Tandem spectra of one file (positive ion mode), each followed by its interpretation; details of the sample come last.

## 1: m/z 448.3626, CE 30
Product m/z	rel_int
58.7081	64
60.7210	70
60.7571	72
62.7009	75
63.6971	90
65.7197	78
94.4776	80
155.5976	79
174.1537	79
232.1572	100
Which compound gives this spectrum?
Tentative composition C24H50NO6+. A better scan would help confirm this. Some main peaks are unassigned, so the spectrum may be mixed. Elutes at 475 s.

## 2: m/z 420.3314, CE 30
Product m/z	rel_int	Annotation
57.0699	11	C4H9+
171.1378	100	C10H19O2+
What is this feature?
[M+NH4]+ of C22H42O6, probably Triethylene glycol bis(2-ethylhexanoate), CCCCC(CC)C(=O)OCCOCCOCCOC(=O)C(CC)CCCC. Elutes at 481 s.
Candidates for C22H42O6 [M+NH4]+, with the chance of each: 77% Triethylene glycol bis(2-ethylhexanoate), CCCCC(CC)C(=O)OCCOCCOCCOC(=O)C(CC)CCCC | 23% other

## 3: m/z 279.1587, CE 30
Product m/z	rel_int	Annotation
57.0699	6	C4H9+
71.0855	4	C5H11+
80.9475	8
149.0230	100	C8H5O3+
167.0328	2
195.0808	2
223.0745	4
Best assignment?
[M+H]+ of C16H22O4; best candidate, uncertain: MEHP, CCCCC(CC)COC(=O)c1ccccc1C(=O)O. Class: Benzene and substituted derivatives. Elutes at 510 s.
Candidates for C16H22O4 [M+H]+, with the chance of each: 65% MEHP, CCCCC(CC)COC(=O)c1ccccc1C(=O)O | 4% Octyl hydrogen phthalate, CCCCCCCCOC(=O)c1ccccc1C(=O)O | 31% other

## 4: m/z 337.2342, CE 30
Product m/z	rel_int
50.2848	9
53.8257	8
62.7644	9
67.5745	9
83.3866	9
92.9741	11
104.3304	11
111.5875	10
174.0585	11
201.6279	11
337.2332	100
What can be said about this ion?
The ion is C18H34NaO4+. This ion alone may not settle the call. Elutes at 518 s.

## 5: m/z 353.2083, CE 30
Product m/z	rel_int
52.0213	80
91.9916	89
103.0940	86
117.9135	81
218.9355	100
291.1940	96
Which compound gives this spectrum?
The ion is C18H34KO4+. This ion alone may not settle the call. Some main peaks are unassigned, so the spectrum may be mixed. Elutes at 525 s.

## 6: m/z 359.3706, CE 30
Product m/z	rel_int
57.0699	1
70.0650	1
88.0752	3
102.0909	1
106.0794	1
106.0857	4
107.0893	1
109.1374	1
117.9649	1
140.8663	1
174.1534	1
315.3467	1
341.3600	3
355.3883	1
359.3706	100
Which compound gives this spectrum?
Tentative composition C22H48NO2+. The selected precursor is its M+1 isotope peak. Elutes at 525 s.

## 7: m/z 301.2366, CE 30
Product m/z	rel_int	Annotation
67.0540	4	C5H7+
69.0698	4
81.0698	8	C6H9+
83.0487	2
92.0111	2
93.0695	4
95.0852	4
97.0647	4	C6H9O+
97.1011	5	C7H13+
107.0852	4	C8H11+
111.1167	4	C8H15+
121.1006	37	C9H13+
139.1111	69	C9H15O+
149.0954	11	C10H13O+
157.1220	7	C9H17O2+
167.1065	8
185.1171	14	C10H17O3+
203.1277	100	C10H19O4+
259.1899	29	C14H27O4+
Identity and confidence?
Ion C17H33O4+, likely [M+H]+ of C17H32O4; structure open. Class: Fatty Acyls. Elutes at 528 s.
Candidates for C17H32O4 [M+H]+, with the chance of each: 23% 10-O-butyl 1-O-propyl decanedioate, CCCCOC(=O)CCCCCCCCC(=O)OCCC | 3% 10-O-(2-methylpropyl) 1-O-propyl decanedioate, CCCOC(=O)CCCCCCCCC(=O)OCC(C)C | 74% other

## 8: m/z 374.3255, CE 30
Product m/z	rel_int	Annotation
60.0808	100	C3H10N+
144.9173	2
174.1518	2
259.0063	2
275.2787	2
280.6904	2
335.7152	2
354.2135	3
Annotation?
Tentative composition C21H44NO4+. Elutes at 528 s.

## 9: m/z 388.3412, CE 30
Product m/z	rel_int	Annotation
57.0700	6	C4H9+
74.0961	100	C4H12N+
92.0074	4
92.0123	4
101.8726	3
167.1792	3
189.1803	4
353.8374	4
Best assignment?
Tentative composition C22H46NO4+. A better scan would help confirm this. Elutes at 538 s.

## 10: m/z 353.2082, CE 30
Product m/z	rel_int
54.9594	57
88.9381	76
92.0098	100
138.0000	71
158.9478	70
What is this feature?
The ion is C18H34KO4+. This ion alone may not settle the call. Elutes at 550 s.

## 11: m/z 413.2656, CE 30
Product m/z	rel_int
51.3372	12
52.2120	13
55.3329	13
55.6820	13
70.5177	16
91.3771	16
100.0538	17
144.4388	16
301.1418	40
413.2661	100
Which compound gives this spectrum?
The ion is C24H38NaO4+. A better scan would help confirm this. Elutes at 568 s.

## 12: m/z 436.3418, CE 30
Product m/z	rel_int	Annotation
51.0667	3
54.0028	2
57.0698	10	C4H9+
67.9941	3
71.0193	3
71.0855	17	C5H11+
92.0087	3
100.9261	3
119.8526	3
149.0230	100	C8H5O3+
167.0327	15	C8H7O4+
216.9036	3
343.3818	3
Identity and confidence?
Ion C26H46NO4+, likely [M+NH4]+ of C26H42O4; structure open. Class: Benzene and substituted derivatives. Elutes at 585 s.
Candidates for C26H42O4 [M+NH4]+, with the chance of each: 11% Dinonyl phthalate, CCCCCCCCCOC(=O)c1ccccc1C(=O)OCCCCCCCCC | 5% Octyl decyl phthalate, CCCCCCCCCCOC(=O)c1ccccc1C(=O)OCCCCCCCC | 4% 1-O-heptyl 2-O-undecyl benzene-1,2-dicarboxylate, CCCCCCCCCCCOC(=O)c1ccccc1C(=O)OCCCCCCC | 3% bis(2-ethylheptyl) benzene-1,2-dicarboxylate, CCCCCC(CC)COC(=O)c1ccccc1C(=O)OCC(CC)CCCCC | 77% other

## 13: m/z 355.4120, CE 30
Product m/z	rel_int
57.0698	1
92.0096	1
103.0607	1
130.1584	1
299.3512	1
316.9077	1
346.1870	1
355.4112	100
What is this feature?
The ion is C24H52N+. The selected precursor is its M+1 isotope peak. Elutes at 597 s.

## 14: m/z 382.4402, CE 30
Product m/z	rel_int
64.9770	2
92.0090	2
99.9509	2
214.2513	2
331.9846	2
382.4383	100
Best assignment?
The ion is C26H56N+. Elutes at 653 s.

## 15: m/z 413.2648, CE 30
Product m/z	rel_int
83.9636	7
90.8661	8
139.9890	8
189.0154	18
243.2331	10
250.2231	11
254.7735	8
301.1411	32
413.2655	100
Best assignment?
The ion is C24H38NaO4+. A better scan would help confirm this. Elutes at 671 s.

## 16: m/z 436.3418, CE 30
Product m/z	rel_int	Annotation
57.0699	10	C4H9+
71.0855	15	C5H11+
123.9926	2
127.0538	2
149.0230	100	C8H5O3+
167.0338	15	C8H7O4+
187.0842	3
214.9514	2
400.4001	2
Best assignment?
Ion C26H46NO4+, likely [M+NH4]+ of C26H42O4; structure open. Class: Benzene and substituted derivatives. Elutes at 688 s.
Candidates for C26H42O4 [M+NH4]+, with the chance of each: 11% Dinonyl phthalate, CCCCCCCCCOC(=O)c1ccccc1C(=O)OCCCCCCCCC | 5% Octyl decyl phthalate, CCCCCCCCCCOC(=O)c1ccccc1C(=O)OCCCCCCCC | 4% 1-O-heptyl 2-O-undecyl benzene-1,2-dicarboxylate, CCCCCCCCCCCOC(=O)c1ccccc1C(=O)OCCCCCCC | 3% bis(2-ethylheptyl) benzene-1,2-dicarboxylate, CCCCCC(CC)COC(=O)c1ccccc1C(=O)OCC(CC)CCCCC | 77% other

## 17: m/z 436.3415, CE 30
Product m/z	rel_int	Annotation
57.0699	9	C4H9+
71.0853	13	C5H11+
149.0232	100	C8H5O3+
167.0332	17	C8H7O4+
173.8212	2
283.8765	2
What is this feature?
Ion C26H46NO4+, likely [M+NH4]+ of C26H42O4; structure open. Class: Benzene and substituted derivatives. Elutes at 726 s.
Candidates for C26H42O4 [M+NH4]+, with the chance of each: 11% Dinonyl phthalate, CCCCCCCCCOC(=O)c1ccccc1C(=O)OCCCCCCCCC | 5% Octyl decyl phthalate, CCCCCCCCCCOC(=O)c1ccccc1C(=O)OCCCCCCCC | 4% 1-O-heptyl 2-O-undecyl benzene-1,2-dicarboxylate, CCCCCCCCCCCOC(=O)c1ccccc1C(=O)OCCCCCCC | 3% bis(2-ethylheptyl) benzene-1,2-dicarboxylate, CCCCCC(CC)COC(=O)c1ccccc1C(=O)OCC(CC)CCCCC | 77% other

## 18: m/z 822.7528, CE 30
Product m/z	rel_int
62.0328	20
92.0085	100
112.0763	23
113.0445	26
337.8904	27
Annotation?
Tentative composition C51H100NO6+. A better scan would help confirm this. Some main peaks are unassigned, so the spectrum may be mixed. Elutes at 762 s.

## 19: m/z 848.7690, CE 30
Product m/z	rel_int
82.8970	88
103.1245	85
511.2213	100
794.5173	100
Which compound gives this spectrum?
Tentative composition C53H102NO6+. Some main peaks are unassigned, so the spectrum may be mixed. Elutes at 762 s.

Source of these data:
Species: Mus musculus
Instrument: Thermo Q Exactive Orbitrap
Material: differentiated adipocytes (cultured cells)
Genotype: wild type
Dose: 100 uM
Strain: 3T3-L1
Treatment: odd-chain fatty acid mix (FA 15:0, FA 17:0)
Time: 96 h
Data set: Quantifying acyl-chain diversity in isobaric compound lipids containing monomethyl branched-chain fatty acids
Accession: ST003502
